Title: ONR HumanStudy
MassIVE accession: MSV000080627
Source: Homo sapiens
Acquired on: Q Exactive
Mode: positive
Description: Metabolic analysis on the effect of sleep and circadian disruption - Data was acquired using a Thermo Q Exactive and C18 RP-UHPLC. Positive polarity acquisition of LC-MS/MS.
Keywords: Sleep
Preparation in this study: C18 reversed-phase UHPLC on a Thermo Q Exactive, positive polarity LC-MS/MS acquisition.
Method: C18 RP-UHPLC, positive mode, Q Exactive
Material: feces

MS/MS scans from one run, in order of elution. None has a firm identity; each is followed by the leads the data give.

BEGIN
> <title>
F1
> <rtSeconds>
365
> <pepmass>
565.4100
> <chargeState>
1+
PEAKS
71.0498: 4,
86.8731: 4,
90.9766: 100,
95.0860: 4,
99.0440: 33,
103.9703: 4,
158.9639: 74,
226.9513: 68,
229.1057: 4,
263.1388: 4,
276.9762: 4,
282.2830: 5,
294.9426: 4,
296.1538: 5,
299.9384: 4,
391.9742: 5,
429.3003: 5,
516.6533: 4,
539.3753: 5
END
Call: Ion formula probably C33H57O7+. Much of the strong signal is not assigned to this ion.

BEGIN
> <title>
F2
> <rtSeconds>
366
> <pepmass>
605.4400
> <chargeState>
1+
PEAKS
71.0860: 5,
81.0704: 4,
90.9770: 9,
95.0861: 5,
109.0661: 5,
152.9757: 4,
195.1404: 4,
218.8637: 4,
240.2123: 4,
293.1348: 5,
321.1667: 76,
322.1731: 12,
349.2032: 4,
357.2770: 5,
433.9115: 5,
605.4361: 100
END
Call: Ion formula probably C36H61O7+. A better scan would help confirm this.

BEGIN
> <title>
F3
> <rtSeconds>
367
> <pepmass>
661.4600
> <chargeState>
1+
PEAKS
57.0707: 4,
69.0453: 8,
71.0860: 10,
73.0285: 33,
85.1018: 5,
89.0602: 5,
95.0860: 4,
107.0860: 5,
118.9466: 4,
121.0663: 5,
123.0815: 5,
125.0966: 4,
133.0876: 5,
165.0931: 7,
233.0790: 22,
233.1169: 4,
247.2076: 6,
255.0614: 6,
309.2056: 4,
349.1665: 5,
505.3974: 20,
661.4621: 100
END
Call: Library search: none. Formula: undetermined. By mass alone: 123.0815 C8H11O+, 107.0860 C8H11+, 95.0860 C7H11+, 89.0602 C4H9O2+, 85.1018 C6H13+, 73.0285 C3H5O2+, 71.0860 C5H11+, 69.0453 C3H5N2+, 57.0707 C4H9+.

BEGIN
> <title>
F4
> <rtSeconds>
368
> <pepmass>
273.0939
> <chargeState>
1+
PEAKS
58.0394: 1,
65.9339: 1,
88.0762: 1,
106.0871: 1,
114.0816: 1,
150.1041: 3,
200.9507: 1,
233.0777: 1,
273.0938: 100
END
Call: Ion formula probably C10H18NaO7+. Another ion of the same compound would help confirm this.

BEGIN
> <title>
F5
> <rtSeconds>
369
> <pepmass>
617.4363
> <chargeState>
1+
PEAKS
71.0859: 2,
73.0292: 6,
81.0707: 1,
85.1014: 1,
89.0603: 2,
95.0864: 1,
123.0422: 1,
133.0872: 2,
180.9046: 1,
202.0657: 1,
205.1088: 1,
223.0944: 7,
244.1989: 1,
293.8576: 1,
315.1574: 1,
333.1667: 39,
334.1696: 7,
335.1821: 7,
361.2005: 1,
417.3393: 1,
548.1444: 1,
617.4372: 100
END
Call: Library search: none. Formula: undetermined. By mass alone: 73.0292 C3H5O2+, 71.0859 C5H11+.

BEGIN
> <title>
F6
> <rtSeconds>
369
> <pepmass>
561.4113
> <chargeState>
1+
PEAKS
71.0861: 1 C5H11+,
90.9775: 4,
123.8555: 1,
158.9656: 1,
181.0488: 1 C9H9O4+,
234.1510: 1,
249.1129: 5 C14H17O4+,
249.2897: 1,
261.1465: 1,
277.1440: 4 C16H21O4+,
279.1581: 3,
283.3016: 1,
301.3575: 1,
305.1714: 9 C16H26NaO4+,
306.1801: 1,
429.8804: 1,
561.4114: 100 C32H58NaO6+ precursor
END
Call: Ion C32H58NaO6+, likely [M+Na]+ of C32H58O6; structure open. Another ion of the same compound would help confirm this.

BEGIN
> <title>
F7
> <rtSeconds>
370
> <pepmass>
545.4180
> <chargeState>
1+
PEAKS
261.1081: 3,
261.1190: 4,
261.1455: 100 C14H22NaO3+,
262.1489: 18,
545.4184: 50 C32H58NaO5+ precursor
END
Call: Ion formula probably C32H58NaO5+. A better scan would help confirm this.

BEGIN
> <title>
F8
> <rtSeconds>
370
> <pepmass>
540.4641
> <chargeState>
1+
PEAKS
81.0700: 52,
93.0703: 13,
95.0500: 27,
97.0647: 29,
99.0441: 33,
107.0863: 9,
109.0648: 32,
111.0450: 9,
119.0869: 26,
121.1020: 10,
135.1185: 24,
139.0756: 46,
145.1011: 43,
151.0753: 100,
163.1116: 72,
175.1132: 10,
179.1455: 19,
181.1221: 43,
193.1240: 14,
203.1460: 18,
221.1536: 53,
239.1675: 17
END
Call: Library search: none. Tentative formulas, best first: C32H62NO5+ (77% of fragment height). By mass alone: 145.1011 C11H13+, 121.1020 C9H13+, 111.0450 C6H7O2+, 107.0863 C8H11+, 95.0500 C6H7O+, 93.0703 C7H9+, 81.0700 C6H9+.

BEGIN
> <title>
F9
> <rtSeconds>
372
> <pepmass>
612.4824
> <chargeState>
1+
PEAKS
59.0498: 13 C3H7O+,
74.0971: 10,
81.0706: 34 C6H9+,
93.0703: 11 C7H9+,
99.0451: 30 C5H7O2+,
107.0861: 11 C8H11+,
109.0658: 13 C7H9O+,
111.0816: 25,
119.0862: 11 C9H11+,
121.1025: 28,
123.0814: 11 C8H11O+,
137.0972: 13 C9H13O+,
149.0979: 66,
165.0931: 28,
167.1066: 75 C10H15O2+,
183.1016: 57 C10H15O3+,
195.1015: 64 C11H15O3+,
229.1101: 32 C14H15NO2+•,
275.1682: 37 C20H21N+•,
293.1744: 100 C17H25O4+,
294.1823: 24 C17H26O4+•,
317.1772: 36
END
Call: Ion formula probably C35H66NO7+.

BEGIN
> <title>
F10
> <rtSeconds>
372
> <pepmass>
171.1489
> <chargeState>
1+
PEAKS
55.0550: 4 C4H7+ (C5H12N2O lost),
72.0446: 53 C3H6NO+ (C6H13N lost),
73.0482: 2,
83.0856: 12 C6H11+ (C3H8N2O lost),
89.0709: 81 C3H9N2O+ (C6H10 lost),
90.0748: 2,
130.0623: 2,
171.1491: 100 C9H19N2O+ precursor
END
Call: Ion C9H19N2O+, likely [M+H]+ of C9H18N2O; structure open.
Structure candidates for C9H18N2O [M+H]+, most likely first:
- 3-Cyclohexyl-1,1-dimethylurea, CN(C)C(=O)NC1CCCCC1 (0.28)
- not listed (0.72)

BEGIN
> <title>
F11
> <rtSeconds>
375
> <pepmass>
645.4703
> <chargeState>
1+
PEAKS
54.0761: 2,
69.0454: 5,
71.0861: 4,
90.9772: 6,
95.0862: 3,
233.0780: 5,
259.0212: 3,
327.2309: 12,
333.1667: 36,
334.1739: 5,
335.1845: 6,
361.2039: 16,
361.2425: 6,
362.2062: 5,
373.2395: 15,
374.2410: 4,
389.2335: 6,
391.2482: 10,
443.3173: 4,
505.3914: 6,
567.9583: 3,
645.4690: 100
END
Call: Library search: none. Formula: undetermined. By mass alone: 95.0862 C7H11+, 71.0861 C5H11+, 69.0454 C3H5N2+.

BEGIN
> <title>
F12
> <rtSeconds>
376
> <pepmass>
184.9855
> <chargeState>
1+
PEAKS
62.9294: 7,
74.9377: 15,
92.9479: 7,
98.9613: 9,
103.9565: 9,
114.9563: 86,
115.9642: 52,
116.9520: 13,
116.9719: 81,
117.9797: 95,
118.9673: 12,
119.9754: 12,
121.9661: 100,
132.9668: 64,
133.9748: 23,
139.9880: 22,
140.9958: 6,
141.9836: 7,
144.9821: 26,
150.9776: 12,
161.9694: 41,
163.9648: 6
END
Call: Reads as inorganic or metal-containing ion.

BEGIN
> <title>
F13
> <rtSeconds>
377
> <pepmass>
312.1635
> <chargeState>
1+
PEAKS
57.0707: 3,
73.0286: 100 C3H5O2+,
74.0322: 2,
89.0596: 42 C4H9O2+,
90.9773: 13,
91.0550: 13 C7H7+,
107.9667: 37,
133.0874: 40,
177.0151: 5,
239.1483: 48 C10H23O6+ (C2H3NO2 lost),
240.1559: 4,
245.1137: 4,
268.0963: 24,
286.1112: 12,
298.3135: 3
END
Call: Ion formula probably C12H26NO8+.

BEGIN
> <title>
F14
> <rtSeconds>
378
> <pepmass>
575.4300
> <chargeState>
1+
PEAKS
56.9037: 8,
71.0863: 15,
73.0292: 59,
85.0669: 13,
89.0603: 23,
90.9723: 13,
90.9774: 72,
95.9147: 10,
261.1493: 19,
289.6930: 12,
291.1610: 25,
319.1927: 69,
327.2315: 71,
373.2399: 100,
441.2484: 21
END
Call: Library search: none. Formula: undetermined. By mass alone: 89.0603 C4H9O2+, 73.0292 C3H5O2+, 71.0863 C5H11+.

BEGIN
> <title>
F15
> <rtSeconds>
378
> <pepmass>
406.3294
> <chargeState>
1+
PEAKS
73.0292: 4 C3H5O2+,
90.9770: 17,
135.0040: 6,
193.8999: 5,
239.0343: 5,
360.3231: 74 C22H43NNaO+ (CH2O2 lost),
361.3336: 21,
406.3300: 100 C23H45NNaO3+ precursor
END
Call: Ion formula probably C23H45NNaO3+. Another ion of the same compound would help confirm this.

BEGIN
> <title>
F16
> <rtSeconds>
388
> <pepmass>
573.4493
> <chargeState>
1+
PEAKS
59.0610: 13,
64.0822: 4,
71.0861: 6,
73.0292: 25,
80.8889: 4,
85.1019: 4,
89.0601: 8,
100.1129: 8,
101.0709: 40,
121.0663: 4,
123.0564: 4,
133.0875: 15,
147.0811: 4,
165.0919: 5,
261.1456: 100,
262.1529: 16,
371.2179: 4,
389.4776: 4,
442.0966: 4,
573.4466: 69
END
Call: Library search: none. Formula: undetermined. By mass alone: 101.0709 C4H9N2O+, 100.1129 C6H14N+, 89.0601 C4H9O2+, 73.0292 C3H5O2+, 71.0861 C5H11+, 59.0610 C2H7N2+.

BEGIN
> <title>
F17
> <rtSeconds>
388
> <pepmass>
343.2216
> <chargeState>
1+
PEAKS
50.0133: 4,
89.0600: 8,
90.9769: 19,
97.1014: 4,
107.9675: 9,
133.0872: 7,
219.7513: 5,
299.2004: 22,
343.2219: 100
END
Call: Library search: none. Formula: undetermined. By mass alone: 97.1014 C7H13+, 89.0600 C4H9O2+.

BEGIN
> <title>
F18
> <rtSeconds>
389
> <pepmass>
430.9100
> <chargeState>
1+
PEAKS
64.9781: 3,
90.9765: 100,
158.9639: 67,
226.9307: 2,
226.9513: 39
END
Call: Reads as inorganic or metal-containing ion.

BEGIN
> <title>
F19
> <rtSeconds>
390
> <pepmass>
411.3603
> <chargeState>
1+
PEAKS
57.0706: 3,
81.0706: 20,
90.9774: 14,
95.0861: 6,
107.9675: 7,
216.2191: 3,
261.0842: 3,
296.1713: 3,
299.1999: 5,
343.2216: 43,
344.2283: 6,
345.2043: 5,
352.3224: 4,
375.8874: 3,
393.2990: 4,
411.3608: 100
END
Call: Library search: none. Formula: undetermined. By mass alone: 95.0861 C7H11+, 81.0706 C6H9+, 57.0706 C4H9+.

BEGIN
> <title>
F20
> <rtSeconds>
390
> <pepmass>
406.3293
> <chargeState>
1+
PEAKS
72.9188: 3,
79.9883: 4,
108.8832: 4,
135.0043: 5,
203.0677: 6,
281.7206: 4,
296.3506: 5,
328.7106: 4,
360.3242: 64 C22H43NNaO+ (CH2O2 lost),
361.3318: 25,
406.3297: 100 C23H45NNaO3+ precursor
END
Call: Ion formula probably C23H45NNaO3+. Another ion of the same compound would help confirm this.

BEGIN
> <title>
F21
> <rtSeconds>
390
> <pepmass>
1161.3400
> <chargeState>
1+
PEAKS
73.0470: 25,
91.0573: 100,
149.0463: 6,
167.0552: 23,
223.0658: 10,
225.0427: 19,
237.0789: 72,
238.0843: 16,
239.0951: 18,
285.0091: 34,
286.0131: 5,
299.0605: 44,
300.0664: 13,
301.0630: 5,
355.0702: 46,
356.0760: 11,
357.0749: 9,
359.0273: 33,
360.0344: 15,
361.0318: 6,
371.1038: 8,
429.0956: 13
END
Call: Reads as siloxane background ion.

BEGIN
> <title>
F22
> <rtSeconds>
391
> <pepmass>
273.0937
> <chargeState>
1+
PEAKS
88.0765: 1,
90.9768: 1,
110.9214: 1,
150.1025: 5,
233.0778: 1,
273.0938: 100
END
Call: Ion formula probably C10H18NaO7+. Another ion of the same compound would help confirm this.
